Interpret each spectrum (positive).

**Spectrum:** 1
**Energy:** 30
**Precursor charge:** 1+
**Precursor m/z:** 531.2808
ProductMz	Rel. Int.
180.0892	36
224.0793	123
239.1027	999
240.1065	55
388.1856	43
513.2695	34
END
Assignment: Candidate ion formulas, none certain: C27H39N4O7+, score 0.26. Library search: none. Eluted at 565 s.

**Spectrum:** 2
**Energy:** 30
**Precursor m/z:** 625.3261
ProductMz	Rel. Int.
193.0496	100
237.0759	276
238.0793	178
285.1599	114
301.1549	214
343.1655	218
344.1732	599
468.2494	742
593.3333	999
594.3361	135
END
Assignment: Composition C28H50NO14+; not identified further. What was isolated is the M+1 isotope of that ion. The spectrum may be mixed. Eluted at 566 s.

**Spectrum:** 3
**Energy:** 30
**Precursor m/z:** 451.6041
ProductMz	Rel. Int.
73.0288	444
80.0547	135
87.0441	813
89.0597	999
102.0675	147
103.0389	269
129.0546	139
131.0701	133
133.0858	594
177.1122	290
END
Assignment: Small ions: 131.0701 C6H11O3+, 129.0546 C6H9O3+, 103.0389 C4H7O3+, 89.0597 C4H9O2+, 87.0441 C4H7O2+, 73.0288 C3H5O2+. Often a marker: 89.0597 (polyethylene glycol unit); isomers are possible. No confident formula. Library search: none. The spectrum may be mixed. Eluted at 570 s.

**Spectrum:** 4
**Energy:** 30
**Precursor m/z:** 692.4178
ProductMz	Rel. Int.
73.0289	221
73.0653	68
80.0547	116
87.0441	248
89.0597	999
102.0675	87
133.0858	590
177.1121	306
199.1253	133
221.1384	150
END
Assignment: Small ions: 89.0597 C4H9O2+, 87.0441 C4H7O2+, 73.0653 C4H9O+, 73.0289 C3H5O2+. Often a marker: 89.0597 (polyethylene glycol unit); isomers are possible. No confident formula. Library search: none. Eluted at 570 s.

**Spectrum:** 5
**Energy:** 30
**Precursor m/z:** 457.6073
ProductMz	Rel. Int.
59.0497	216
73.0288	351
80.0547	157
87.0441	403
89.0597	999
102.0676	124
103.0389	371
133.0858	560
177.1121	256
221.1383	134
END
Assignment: Small ions: 103.0389 C4H7O3+, 89.0597 C4H9O2+, 87.0441 C4H7O2+, 73.0288 C3H5O2+, 59.0497 C3H7O+. Often a marker: 89.0597 (polyethylene glycol unit); isomers are possible. No confident formula. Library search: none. The spectrum may be mixed. Eluted at 570 s.

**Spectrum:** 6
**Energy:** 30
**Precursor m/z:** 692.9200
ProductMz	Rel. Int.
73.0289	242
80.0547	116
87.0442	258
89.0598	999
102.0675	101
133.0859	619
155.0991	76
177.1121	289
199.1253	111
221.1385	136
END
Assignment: Small ions: 89.0598 C4H9O2+, 87.0442 C4H7O2+, 73.0289 C3H5O2+. Often a marker: 89.0598 (polyethylene glycol unit); isomers are possible. No confident formula. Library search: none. The spectrum may be mixed. Eluted at 571 s.

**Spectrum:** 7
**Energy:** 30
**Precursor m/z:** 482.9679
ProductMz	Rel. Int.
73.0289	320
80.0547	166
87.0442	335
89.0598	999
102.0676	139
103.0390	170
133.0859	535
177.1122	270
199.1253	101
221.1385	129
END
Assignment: Small ions: 103.0390 C4H7O3+, 89.0598 C4H9O2+, 87.0442 C4H7O2+, 73.0289 C3H5O2+. Often a marker: 89.0598 (polyethylene glycol unit); isomers are possible. No confident formula. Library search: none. The spectrum may be mixed. Eluted at 573 s.

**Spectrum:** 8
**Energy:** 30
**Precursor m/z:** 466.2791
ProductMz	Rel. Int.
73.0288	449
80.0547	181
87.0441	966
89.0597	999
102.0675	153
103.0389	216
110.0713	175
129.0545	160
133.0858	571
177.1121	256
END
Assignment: Candidate ion formulas, none certain: C25H40NO7+, score 0.54. Under C25H40NO7+: main product ions: 129.0545 C6H9O3+, 103.0389 C4H7O3+, 87.0441 C4H7O2+, 73.0288 C3H5O2+. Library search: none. The spectrum may be mixed. Eluted at 574 s.

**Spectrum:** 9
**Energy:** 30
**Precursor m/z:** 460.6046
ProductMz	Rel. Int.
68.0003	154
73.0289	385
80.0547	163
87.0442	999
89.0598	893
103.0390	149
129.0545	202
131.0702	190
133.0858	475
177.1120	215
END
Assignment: Small ions: 131.0702 C6H11O3+, 129.0545 C6H9O3+, 103.0390 C4H7O3+, 89.0598 C4H9O2+, 87.0442 C4H7O2+, 73.0289 C3H5O2+. Often a marker: 89.0598 (polyethylene glycol unit); isomers are possible. No confident formula. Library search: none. The spectrum may be mixed. Eluted at 574 s.

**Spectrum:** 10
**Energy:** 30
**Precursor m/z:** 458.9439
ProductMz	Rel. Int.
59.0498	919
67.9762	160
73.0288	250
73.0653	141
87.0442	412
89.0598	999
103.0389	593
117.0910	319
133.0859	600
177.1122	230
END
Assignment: Small ions: 117.0910 C6H13O2+, 103.0389 C4H7O3+, 89.0598 C4H9O2+, 87.0442 C4H7O2+, 73.0653 C4H9O+, 73.0288 C3H5O2+, 59.0498 C3H7O+. Often a marker: 89.0598 (polyethylene glycol unit); isomers are possible. No confident formula. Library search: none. The spectrum may be mixed. Eluted at 574 s.

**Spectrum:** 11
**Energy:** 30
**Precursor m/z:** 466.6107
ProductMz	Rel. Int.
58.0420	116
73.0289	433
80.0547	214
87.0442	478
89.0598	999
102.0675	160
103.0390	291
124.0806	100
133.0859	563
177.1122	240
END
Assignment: Small ions: 103.0390 C4H7O3+, 89.0598 C4H9O2+, 87.0442 C4H7O2+, 73.0289 C3H5O2+. Often a marker: 89.0598 (polyethylene glycol unit); isomers are possible. No confident formula. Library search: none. The spectrum may be mixed. Eluted at 575 s.

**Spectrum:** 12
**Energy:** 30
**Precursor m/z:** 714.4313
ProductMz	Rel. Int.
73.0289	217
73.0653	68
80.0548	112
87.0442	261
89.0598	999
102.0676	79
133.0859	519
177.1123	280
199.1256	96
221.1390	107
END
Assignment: Small ions: 89.0598 C4H9O2+, 87.0442 C4H7O2+, 73.0653 C4H9O+, 73.0289 C3H5O2+. Often a marker: 89.0598 (polyethylene glycol unit); isomers are possible. No confident formula. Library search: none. Eluted at 576 s.

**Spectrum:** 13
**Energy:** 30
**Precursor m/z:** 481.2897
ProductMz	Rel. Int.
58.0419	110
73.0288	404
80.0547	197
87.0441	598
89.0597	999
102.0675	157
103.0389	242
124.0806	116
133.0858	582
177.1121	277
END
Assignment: Small ions: 103.0389 C4H7O3+, 89.0597 C4H9O2+, 87.0441 C4H7O2+, 73.0288 C3H5O2+. Often a marker: 89.0597 (polyethylene glycol unit); isomers are possible. No confident formula. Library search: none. Eluted at 579 s.

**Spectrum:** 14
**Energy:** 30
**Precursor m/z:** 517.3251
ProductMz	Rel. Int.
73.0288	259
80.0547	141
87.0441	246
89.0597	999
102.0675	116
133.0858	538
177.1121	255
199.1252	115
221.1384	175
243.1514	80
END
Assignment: Reads as multiply charged ion. This ion alone may not settle the call. (p = 0.90) The spectrum may be mixed. Eluted at 581 s.

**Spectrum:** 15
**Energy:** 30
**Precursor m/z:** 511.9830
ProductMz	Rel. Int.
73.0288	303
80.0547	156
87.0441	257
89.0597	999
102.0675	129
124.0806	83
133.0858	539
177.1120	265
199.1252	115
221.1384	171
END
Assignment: Small ions: 89.0597 C4H9O2+, 87.0441 C4H7O2+, 73.0288 C3H5O2+. Often a marker: 89.0597 (polyethylene glycol unit); isomers are possible. No confident formula. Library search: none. The spectrum may be mixed. Eluted at 582 s.

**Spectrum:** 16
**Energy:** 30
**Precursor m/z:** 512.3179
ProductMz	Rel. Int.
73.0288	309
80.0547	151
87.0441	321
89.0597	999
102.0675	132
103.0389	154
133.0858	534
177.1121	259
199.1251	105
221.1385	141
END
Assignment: Small ions: 103.0389 C4H7O3+, 89.0597 C4H9O2+, 87.0441 C4H7O2+, 73.0288 C3H5O2+. Often a marker: 89.0597 (polyethylene glycol unit); isomers are possible. No confident formula. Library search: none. The spectrum may be mixed. Eluted at 582 s.

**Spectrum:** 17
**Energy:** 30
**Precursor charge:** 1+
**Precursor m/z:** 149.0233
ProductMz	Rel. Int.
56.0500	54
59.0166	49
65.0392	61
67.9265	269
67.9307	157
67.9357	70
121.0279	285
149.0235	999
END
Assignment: Composition C8H5O3+; not identified further. Eluted at 582 s.

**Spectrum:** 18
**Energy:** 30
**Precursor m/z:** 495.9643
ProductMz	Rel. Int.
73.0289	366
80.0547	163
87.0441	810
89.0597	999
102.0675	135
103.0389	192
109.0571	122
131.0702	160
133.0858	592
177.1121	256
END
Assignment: Small ions: 131.0702 C6H11O3+, 103.0389 C4H7O3+, 89.0597 C4H9O2+, 87.0441 C4H7O2+, 73.0289 C3H5O2+. Often a marker: 89.0597 (polyethylene glycol unit); isomers are possible. No confident formula. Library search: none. The spectrum may be mixed. Eluted at 583 s.

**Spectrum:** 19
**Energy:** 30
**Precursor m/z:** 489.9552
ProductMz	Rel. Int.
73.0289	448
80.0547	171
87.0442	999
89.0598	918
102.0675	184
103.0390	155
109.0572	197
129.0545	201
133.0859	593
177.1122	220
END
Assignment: Small ions: 129.0545 C6H9O3+, 103.0390 C4H7O3+, 89.0598 C4H9O2+, 87.0442 C4H7O2+, 73.0289 C3H5O2+. Often a marker: 89.0598 (polyethylene glycol unit); isomers are possible. No confident formula. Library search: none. The spectrum may be mixed. Eluted at 583 s.

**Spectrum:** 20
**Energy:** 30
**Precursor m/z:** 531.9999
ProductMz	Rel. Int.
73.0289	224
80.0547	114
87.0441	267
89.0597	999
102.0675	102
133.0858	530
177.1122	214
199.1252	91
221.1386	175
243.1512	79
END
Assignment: Reads as multiply charged ion. This ion alone may not settle the call. (p = 0.90) The spectrum may be mixed. Eluted at 584 s.

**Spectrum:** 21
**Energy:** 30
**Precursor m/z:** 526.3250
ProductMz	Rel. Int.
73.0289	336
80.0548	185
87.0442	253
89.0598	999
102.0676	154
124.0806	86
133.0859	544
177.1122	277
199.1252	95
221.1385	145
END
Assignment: Reads as multiply charged ion. This ion alone may not settle the call. (p = 0.90) The spectrum may be mixed. Eluted at 585 s.

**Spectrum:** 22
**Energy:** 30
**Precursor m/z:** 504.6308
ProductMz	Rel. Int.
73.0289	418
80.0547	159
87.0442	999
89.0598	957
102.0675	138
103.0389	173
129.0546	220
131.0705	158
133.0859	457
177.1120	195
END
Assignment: Small ions: 131.0705 C6H11O3+, 129.0546 C6H9O3+, 103.0389 C4H7O3+, 89.0598 C4H9O2+, 87.0442 C4H7O2+, 73.0289 C3H5O2+. Often a marker: 89.0598 (polyethylene glycol unit); isomers are possible. No confident formula. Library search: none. The spectrum may be mixed. Eluted at 587 s.

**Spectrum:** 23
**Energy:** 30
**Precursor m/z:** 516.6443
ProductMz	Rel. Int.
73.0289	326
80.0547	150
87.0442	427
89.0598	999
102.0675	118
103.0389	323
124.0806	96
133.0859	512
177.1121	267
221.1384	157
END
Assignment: Small ions: 103.0389 C4H7O3+, 89.0598 C4H9O2+, 87.0442 C4H7O2+, 73.0289 C3H5O2+. Often a marker: 89.0598 (polyethylene glycol unit); isomers are possible. No confident formula. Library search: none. The spectrum may be mixed. Eluted at 588 s.

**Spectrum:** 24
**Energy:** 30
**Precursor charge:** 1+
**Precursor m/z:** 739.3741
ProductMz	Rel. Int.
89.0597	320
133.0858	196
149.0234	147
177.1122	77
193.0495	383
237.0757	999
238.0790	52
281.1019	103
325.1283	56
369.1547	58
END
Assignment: Ion formula probably C34H59O17+. (p = 0.66). Eluted at 588 s.
Assigned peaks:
- 89.0597 C4H9O2+
- 149.0234 C8H5O3+
- 177.1122 C8H17O4+
- 193.0495 C10H9O4+
- 237.0757 C12H13O5+
- 281.1019 C14H17O6+
- 325.1283 C16H21O7+
- 369.1547 C18H25O8+

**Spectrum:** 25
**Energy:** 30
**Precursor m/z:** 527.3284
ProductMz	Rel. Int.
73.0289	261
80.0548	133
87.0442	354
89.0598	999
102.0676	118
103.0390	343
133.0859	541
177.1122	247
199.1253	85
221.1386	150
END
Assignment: Small ions: 103.0390 C4H7O3+, 89.0598 C4H9O2+, 87.0442 C4H7O2+, 73.0289 C3H5O2+. Often a marker: 89.0598 (polyethylene glycol unit); isomers are possible. No confident formula. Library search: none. The spectrum may be mixed. Eluted at 590 s.

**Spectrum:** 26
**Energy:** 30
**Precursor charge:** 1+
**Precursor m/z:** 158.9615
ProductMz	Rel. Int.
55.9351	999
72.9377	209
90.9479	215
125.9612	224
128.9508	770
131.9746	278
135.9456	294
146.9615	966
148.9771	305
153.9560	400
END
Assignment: Reads as inorganic or metal-containing ion. (p = 0.80). Eluted at 590 s.

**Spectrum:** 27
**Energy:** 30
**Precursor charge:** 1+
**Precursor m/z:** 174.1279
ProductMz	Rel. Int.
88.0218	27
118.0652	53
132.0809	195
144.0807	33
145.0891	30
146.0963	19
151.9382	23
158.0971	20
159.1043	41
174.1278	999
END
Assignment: [M+H]+ of C12H15N; best candidate, uncertain: 2,2,4-Trimethyl-1,2-dihydroquinoline, CC1=CC(C)(C)Nc2ccccc21. Likely class: Quinolines and derivatives. (p = 0.64). Eluted at 590 s.
Assigned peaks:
- 118.0652 C8H8N+ (C4H8 lost)
- 132.0809 C9H10N+ (C3H6 lost)
- 144.0807 C10H10N+ (C2H6 lost)
- 145.0891 C10H11N+•
- 146.0963 C10H12N+ (C2H4 lost)
- 158.0971 C11H12N+ (CH4 lost)
- 159.1043 C11H13N+•
- 174.1278 precursor
Structure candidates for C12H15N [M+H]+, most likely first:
- 2,2,4-Trimethyl-1,2-dihydroquinoline, CC1=CC(C)(C)Nc2ccccc21, p=0.64
- something else, p=0.36

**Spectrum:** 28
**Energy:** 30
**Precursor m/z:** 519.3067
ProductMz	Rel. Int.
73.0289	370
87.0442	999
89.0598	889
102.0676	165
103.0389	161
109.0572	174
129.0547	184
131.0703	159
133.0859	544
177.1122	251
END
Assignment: Ion formula probably C28H43N2O7+. This spectrum alone may not be enough to confirm it. (p = 0.74) The spectrum may be mixed. Eluted at 591 s.
Assigned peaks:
- 73.0289 C3H5O2+
- 87.0442 C4H7O2+
- 103.0389 C4H7O3+
- 129.0547 C6H9O3+
- 131.0703 C6H11O3+
Structure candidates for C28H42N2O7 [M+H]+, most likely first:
- CC(C)(c1ccc(OCC(O)CO)cc1)c1ccc(OCC(O)COC(=O)NCCCCCCN)cc1 (in silico), p=0.14
- something else, p=0.86

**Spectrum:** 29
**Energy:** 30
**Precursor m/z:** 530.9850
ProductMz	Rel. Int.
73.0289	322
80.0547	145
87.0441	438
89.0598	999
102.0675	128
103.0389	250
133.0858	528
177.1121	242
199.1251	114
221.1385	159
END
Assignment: Small ions: 103.0389 C4H7O3+, 89.0598 C4H9O2+, 87.0441 C4H7O2+, 73.0289 C3H5O2+. Often a marker: 89.0598 (polyethylene glycol unit); isomers are possible. No confident formula. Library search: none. The spectrum may be mixed. Eluted at 591 s.

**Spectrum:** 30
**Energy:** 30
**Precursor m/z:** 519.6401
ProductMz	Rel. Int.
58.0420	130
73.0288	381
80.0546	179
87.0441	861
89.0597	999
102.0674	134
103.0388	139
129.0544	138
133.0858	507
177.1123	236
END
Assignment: Small ions: 103.0388 C4H7O3+, 89.0597 C4H9O2+, 87.0441 C4H7O2+, 73.0288 C3H5O2+. Often a marker: 89.0597 (polyethylene glycol unit); isomers are possible. No confident formula. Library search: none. The spectrum may be mixed. Eluted at 592 s.

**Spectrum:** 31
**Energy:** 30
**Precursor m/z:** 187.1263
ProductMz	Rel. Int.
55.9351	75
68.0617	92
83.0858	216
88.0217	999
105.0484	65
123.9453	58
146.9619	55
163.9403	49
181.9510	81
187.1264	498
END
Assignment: [M+H]+ of C9H18N2S; a weak lead is 3-cyclohexyl-1,1-dimethylthiourea, CN(C)C(=S)NC1CCCCC1 or something close to it. (p = 0.52). Eluted at 594 s.
Assigned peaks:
- 83.0858 C6H11+
- 88.0217 C3H6NS+ (C6H13N lost)
- 105.0484 C3H9N2S+ (C6H10 lost)
- 187.1264 precursor
Structure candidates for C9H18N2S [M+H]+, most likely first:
- 3-cyclohexyl-1,1-dimethylthiourea, CN(C)C(=S)NC1CCCCC1, p=0.47
- something else, p=0.53

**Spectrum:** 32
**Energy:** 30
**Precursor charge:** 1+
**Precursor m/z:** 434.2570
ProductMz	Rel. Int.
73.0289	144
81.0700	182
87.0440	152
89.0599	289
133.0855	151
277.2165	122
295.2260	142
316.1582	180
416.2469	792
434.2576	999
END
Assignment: C21H40NO6S+; most likely C21H39NO6S as [M+H]+. No structure assigned. (p = 0.82). Eluted at 594 s.
Assigned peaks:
- 73.0289 C3H5O2+
- 81.0700 C6H9+
- 87.0440 C4H7O2+
- 277.2165 C18H29O2+
- 295.2260 C18H31O3+
- 316.1582 C15H26NO4S+
- 416.2469 C21H38NO5S+ (H2O lost)
- 434.2576 precursor

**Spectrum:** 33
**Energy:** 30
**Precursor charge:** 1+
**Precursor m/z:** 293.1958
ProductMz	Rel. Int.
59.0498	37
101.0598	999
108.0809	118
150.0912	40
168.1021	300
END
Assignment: C14H29O6+; most likely C14H28O6 as [M+H]+. No structure assigned. A better scan would help confirm this. (p = 0.92). Eluted at 595 s.
Assigned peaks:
- 101.0598 C5H9O2+

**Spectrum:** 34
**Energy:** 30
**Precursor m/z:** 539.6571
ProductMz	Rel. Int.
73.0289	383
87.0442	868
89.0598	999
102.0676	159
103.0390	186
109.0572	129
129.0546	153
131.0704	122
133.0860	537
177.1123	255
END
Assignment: Small ions: 131.0704 C6H11O3+, 129.0546 C6H9O3+, 103.0390 C4H7O3+, 89.0598 C4H9O2+, 87.0442 C4H7O2+, 73.0289 C3H5O2+. Often a marker: 89.0598 (polyethylene glycol unit); isomers are possible. No confident formula. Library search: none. The spectrum may be mixed. Eluted at 595 s.

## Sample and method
Instrument: Thermo Scientific Q Exactive Plus
